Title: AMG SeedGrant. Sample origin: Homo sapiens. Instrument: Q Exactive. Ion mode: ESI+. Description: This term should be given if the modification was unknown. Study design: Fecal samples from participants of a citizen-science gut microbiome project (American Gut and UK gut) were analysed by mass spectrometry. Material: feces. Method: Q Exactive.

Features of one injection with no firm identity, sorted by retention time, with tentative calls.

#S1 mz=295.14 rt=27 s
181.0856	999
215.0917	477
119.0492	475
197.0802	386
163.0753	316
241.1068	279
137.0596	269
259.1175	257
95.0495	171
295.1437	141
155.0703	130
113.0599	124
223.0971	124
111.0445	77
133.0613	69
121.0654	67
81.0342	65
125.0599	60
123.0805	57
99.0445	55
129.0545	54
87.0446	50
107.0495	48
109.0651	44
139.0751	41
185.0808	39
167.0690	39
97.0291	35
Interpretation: Fragments with one fitting formula: 129.0545 C6H9O3+, 125.0599 C7H9O2+, 123.0805 C8H11O+, 113.0599 C6H9O2+, 99.0445 C5H7O2+, 95.0495 C6H7O+, 87.0446 C4H7O2+.

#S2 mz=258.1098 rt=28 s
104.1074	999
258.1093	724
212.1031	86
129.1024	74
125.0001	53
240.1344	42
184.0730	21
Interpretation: Fragments with one fitting formula: 129.1024 C6H13N2O+, 104.1074 C5H14NO+. Possible markers: 104.1074 (choline). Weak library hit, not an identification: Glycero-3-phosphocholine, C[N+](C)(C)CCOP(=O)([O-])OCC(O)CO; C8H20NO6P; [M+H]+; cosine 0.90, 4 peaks.

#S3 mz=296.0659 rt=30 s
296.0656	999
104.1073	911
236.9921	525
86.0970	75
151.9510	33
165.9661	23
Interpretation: Fragments with one fitting formula: 104.1073 C5H14NO+, 86.0970 C5H12N+. Possible markers: 104.1073 (choline).

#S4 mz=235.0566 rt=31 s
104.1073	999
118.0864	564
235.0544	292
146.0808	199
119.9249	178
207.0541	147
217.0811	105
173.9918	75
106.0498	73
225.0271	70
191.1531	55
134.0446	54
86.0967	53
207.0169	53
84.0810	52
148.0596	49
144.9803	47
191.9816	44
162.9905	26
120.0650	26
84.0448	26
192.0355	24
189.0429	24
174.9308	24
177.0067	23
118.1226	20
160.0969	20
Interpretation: Fragments with one fitting formula: 106.0498 C3H8NO3+.

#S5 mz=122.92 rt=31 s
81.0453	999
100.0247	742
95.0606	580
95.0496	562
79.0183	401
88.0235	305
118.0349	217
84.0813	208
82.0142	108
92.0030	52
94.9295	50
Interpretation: Not annotated.

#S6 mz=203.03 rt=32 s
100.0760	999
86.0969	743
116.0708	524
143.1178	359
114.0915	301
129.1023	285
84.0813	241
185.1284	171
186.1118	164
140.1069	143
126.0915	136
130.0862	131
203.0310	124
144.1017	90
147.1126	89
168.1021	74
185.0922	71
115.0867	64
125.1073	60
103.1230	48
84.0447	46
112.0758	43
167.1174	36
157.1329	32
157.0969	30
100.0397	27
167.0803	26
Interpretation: Not annotated.

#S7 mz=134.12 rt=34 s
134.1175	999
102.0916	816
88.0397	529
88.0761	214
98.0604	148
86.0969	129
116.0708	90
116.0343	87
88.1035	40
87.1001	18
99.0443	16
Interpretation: Fragments with one fitting formula: 86.0969 C5H12N+. Possible markers: 86.0969 (leucine or isoleucine immonium).

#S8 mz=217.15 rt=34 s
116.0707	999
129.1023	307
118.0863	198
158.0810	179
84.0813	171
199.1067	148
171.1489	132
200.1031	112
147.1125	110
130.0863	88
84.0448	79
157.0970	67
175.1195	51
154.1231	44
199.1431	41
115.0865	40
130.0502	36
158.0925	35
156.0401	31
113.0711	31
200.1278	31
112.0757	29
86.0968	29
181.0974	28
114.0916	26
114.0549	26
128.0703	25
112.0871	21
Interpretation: Fragments with one fitting formula: 84.0813 C5H10N+. Possible markers: 84.0813 (lysine or pipecolate immonium).
